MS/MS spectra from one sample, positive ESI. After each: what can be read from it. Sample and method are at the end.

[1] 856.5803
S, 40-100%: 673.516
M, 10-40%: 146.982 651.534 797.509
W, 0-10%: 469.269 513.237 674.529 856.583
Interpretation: A weak lead: PC 40:6, C48H84NO8P, [M+Na]+. RT 20.3 min.
Annotated peaks: 856.583 precursor; 797.509 C45H75NaO8P+ (loss of C3H9N); 651.534 C43H71O4+; 146.982 C2H5NaO4P+

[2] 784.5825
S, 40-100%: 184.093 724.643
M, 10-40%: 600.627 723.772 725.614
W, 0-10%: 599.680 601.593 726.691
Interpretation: Ion formula probably C44H83NO8P+. This scan alone may not settle the call. RT 20.3 min.

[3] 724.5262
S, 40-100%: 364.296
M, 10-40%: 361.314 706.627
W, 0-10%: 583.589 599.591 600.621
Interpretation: Likely the lipid PE 36:3 (C41H76NO8P, [M+H-H2O]+). This scan alone may not settle the call. RT 20.4 min.
Annotated peaks: 364.296 C19H43NO3P+

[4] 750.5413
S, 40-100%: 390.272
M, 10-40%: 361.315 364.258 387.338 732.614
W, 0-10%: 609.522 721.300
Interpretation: Ion formula probably C43H77NO7P+. This scan alone may not settle the call. RT 20.4 min.

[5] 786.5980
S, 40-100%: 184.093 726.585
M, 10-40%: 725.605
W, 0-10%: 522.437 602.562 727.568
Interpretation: Ion formula probably C44H85NO8P+. This scan alone may not settle the call. RT 20.5 min.

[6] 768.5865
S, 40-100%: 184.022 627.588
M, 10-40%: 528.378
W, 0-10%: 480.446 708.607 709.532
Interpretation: Ion formula probably C44H83NO7P+. This scan alone may not settle the call. Much of the strong signal is not assigned to this ion. RT 20.6 min.

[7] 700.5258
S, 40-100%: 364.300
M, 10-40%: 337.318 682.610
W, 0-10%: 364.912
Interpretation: Likely the lipid PE 34:1 (C39H76NO8P, [M+H-H2O]+). This scan alone may not settle the call. RT 20.6 min.
Annotated peaks: 364.300 C26H38N+

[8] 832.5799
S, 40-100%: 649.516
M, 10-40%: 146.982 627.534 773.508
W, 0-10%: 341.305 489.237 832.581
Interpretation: A weak lead: PC 38:4, C46H84NO8P, [M+Na]+. RT 20.7 min.
Annotated peaks: 832.581 precursor; 773.508 C43H75NaO8P+ (loss of C3H9N); 489.237 C25H39NaO6P+; 341.305 C21H41O3+; 146.982 C2H5NaO4P+

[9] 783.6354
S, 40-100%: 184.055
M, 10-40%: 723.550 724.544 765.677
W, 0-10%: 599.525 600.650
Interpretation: The ion is C45H88N2O6P+. This scan alone may not settle the call. Much of the strong signal is not assigned to this ion. RT 20.7 min.

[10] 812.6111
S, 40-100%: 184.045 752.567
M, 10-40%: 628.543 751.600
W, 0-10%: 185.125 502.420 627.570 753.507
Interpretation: Ion formula probably C44H88NNaO8P+. Class: Glycerophospholipids. This scan alone may not settle the call. RT 20.9 min.

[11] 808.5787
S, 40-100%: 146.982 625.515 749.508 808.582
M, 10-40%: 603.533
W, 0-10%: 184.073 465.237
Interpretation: Ion formula probably C44H84NNaO8P+. Class: Glycerophospholipids. RT 21.0 min.
Annotated peaks: 808.582 precursor; 749.508 C41H75NaO8P+ (loss of C3H9N); 146.982 C2H5NaO4P+

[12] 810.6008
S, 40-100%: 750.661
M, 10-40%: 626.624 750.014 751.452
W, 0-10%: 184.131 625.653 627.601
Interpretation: Ion formula probably C46H85NO8P+. This scan alone may not settle the call. Much of the strong signal is not assigned to this ion. RT 21.1 min.

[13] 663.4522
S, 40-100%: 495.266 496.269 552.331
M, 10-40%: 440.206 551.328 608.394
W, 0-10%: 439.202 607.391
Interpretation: Likely Tris(2,4-di-tert-butylphenyl)phosphate, CC(C)(C)c1ccc(OP(=O)(Oc2ccc(C(C)(C)C)cc2C(C)(C)C)Oc2ccc(C(C)(C)C)cc2C(C)(C)C)c(C(C)(C)C)c1 (C42H63O4P, [M+H]+). RT 21.2 min.

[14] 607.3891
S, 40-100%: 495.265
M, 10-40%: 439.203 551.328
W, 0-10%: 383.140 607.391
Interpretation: Likely formula C38H55O4P ([M+H]+, ion C38H56O4P+). Class: Organic phosphoric acids and derivatives. RT 21.2 min.
Annotated peaks: 607.391 precursor; 551.328 C34H48O4P+ (loss of C4H8); 495.265 C30H40O4P+; 439.203 C26H32O4P+
Ranked candidates for C38H55O4P [M+H]+: CC(C)(C)c1ccc(OP(=O)(Oc2ccc(C(C)(C)C)cc2C(C)(C)C)Oc2ccc(C(C)(C)C)cc2C(C)(C)C)cc1 (in silico), p=0.16; (2-tert-butylphenyl) bis(2,4-ditert-butylphenyl) phosphate, CC(C)(C)c1ccc(OP(=O)(Oc2ccccc2C(C)(C)C)Oc2ccc(C(C)(C)C)cc2C(C)(C)C)c(C(C)(C)C)c1, p=0.04; other, p=0.80

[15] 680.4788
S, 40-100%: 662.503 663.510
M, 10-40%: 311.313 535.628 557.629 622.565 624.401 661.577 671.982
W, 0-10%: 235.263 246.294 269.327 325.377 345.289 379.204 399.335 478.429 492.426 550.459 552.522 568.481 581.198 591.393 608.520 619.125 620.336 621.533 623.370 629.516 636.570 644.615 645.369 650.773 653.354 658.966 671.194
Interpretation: Ion formula probably C42H67NO4P+. Another ion of the same compound would help confirm this. Much of the strong signal is not assigned to this ion. RT 21.2 min.

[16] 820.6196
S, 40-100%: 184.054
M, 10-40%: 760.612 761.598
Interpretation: Ion formula probably C48H87NO7P+. This scan alone may not settle the call. RT 21.4 min.

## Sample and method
Acquired on: LTQ Velos ETD
Run type: pooled QC
Method: LC-MS/MS lipidomics positive mode
Dataset: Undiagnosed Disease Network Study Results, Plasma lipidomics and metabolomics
